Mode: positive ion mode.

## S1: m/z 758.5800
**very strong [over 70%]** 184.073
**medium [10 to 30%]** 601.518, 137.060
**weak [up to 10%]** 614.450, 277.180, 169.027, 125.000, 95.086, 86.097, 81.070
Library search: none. No confident formula. Low-mass fragments fit 95.086 C7H11+, 86.097 C5H12N+. Retention 423 s.

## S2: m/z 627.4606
**very strong [over 70%]** 219.175 [C15H23O+]
**strong [30 to 70%]** 335.258 [C21H35O3+]
**medium [10 to 30%]** 609.450 [C39H61O5+ loss of H2O], 275.200 [C18H27O2+], 133.101 [C10H13+], 131.086 [C10H11+], 119.086 [C9H11+], 107.085 [C8H11+], 95.086 [C7H11+], 81.070 [C6H9+]
Best ion formula, uncertain: C39H63O6+. Confidence 0.76. Retention 361 s.

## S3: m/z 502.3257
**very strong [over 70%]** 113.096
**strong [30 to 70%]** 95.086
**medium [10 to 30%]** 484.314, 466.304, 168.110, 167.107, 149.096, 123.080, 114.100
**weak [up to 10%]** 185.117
Best ion formula, uncertain: C30H45O6+. What was isolated is the M+1 isotope of that ion. Confidence 0.50. Retention 270 s.

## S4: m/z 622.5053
**very strong [over 70%]** 219.174 [C15H23O+]
**strong [30 to 70%]** 587.466 [C37H63O5+ loss of H2O + NH3]
**medium [10 to 30%]** 313.274 [C19H37O3+], 275.200 [C18H27O2+], 119.086 [C9H11+]
**weak [up to 10%]** 131.086 [C10H11+], 109.101 [C8H13+], 95.086 [C7H11+], 91.054 [C7H7+], 81.070 [C6H9+]
Best ion formula, uncertain: C37H68NO6+. Retention 386 s.

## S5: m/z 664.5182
**very strong [over 70%]** 337.274
**strong [30 to 70%]** 571.436, 95.086, 93.070, 81.070
**medium [10 to 30%]** 349.238, 275.201, 133.101, 121.101, 107.086
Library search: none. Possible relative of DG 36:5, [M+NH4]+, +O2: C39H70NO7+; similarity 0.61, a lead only. Ranked ion formulas (unconfirmed): C39H70NO7+ (score 0.19, explains 100%). Low-mass fragments fit 133.101 C10H13+, 107.086 C8H11+, 95.086 C7H11+, 93.070 C7H9+, 81.070 C6H9+. Retention 358 s.

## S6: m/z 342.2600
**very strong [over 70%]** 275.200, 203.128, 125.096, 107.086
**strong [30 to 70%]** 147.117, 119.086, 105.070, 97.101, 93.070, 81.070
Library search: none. No confident formula. Low-mass fragments fit 125.096 C8H13O+, 119.086 C9H11+, 107.086 C8H11+, 105.070 C8H9+, 97.101 C7H13+, 93.070 C7H9+, 81.070 C6H9+. Retention 307 s.

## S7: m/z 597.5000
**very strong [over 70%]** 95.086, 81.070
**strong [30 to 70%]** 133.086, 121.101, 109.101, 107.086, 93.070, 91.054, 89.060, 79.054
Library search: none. No confident formula. Low-mass fragments fit 109.101 C8H13+, 107.086 C8H11+, 95.086 C7H11+, 93.070 C7H9+, 91.054 C7H7+, 89.060 C4H9O2+, 81.070 C6H9+, 79.054 C6H7+. Often a marker: 91.054 (benzyl or tropylium), 89.060 (polyethylene glycol unit); isomers are possible. Retention 325 s.

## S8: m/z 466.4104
**very strong [over 70%]** 89.060
**strong [30 to 70%]** 239.149 [C10H23O6+], 133.086
**medium [10 to 30%]** 449.382 [C25H53O6+ loss of NH3]
**weak [up to 10%]** 192.028, 177.112, 171.199, 97.101 [C7H13+], 85.101 [C6H13+], 83.086 [C6H11+]
Tentatively CCCCCCCCCCCCCCCOCCOCCOCCOCCOCCO or a related isomer (C25H52O6, [M+NH4]+). Likely class: Organooxygen compounds. Confidence 0.53. Retention 349 s.
Possible structures for C25H52O6 [M+NH4]+ (probability): CCCCCCCCCCCCCCCOCCOCCOCCOCCOCCO (53%); not listed (47%)

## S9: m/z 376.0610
**very strong [over 70%]** 98.984
**medium [10 to 30%]** 176.989, 174.992
**weak [up to 10%]** 288.018, 254.994 [C5H14Cl2O5P+], 204.010, 130.011
Best ion formula, uncertain: C10H26Cl3NO5P+. Another ion of the same compound would help confirm this. Confidence 0.53. Retention 276 s.

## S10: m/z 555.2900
**very strong [over 70%]** 313.274 [C19H37O3+], 155.010 [C3H8O5P+]
**medium [10 to 30%]** 98.984 [H4O4P+], 95.086 [C7H11+]
**weak [up to 10%]** 317.063, 239.238 [C16H31O+], 109.101 [C8H13+], 109.029, 85.101 [C6H13+], 81.070 [C6H9+]
Probably LPI 16:0, C25H49O12P, as [M+H-H2O]+. Confidence 0.82. Retention 296 s.

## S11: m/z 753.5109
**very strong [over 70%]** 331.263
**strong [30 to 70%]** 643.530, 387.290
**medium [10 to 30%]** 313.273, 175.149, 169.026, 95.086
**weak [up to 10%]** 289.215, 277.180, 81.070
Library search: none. Ranked ion formulas (unconfirmed): C40H74NaO11+ (score 0.09, explains 94%). Low-mass fragments fit 95.086 C7H11+, 81.070 C6H9+. Retention 393 s.

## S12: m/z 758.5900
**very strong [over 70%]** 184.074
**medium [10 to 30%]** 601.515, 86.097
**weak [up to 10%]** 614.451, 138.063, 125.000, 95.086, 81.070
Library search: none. No confident formula. Low-mass fragments fit 95.086 C7H11+, 86.097 C5H12N+, 81.070 C6H9+. Retention 433 s.

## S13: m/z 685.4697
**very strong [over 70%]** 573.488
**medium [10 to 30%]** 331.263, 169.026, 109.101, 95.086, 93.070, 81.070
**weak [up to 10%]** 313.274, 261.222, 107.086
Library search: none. No confident formula. Low-mass fragments fit 109.101 C8H13+, 107.086 C8H11+, 95.086 C7H11+, 93.070 C7H9+, 81.070 C6H9+. Retention 350 s.

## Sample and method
Organism or sample type: Cucumis melo
MS platform: q-exactive
Treatment: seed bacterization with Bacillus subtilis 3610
Material: stem
Time: 45 days plant
Project: Bacterized plants 2 - control and 3610
Keywords: Bacillus, melon
MassIVE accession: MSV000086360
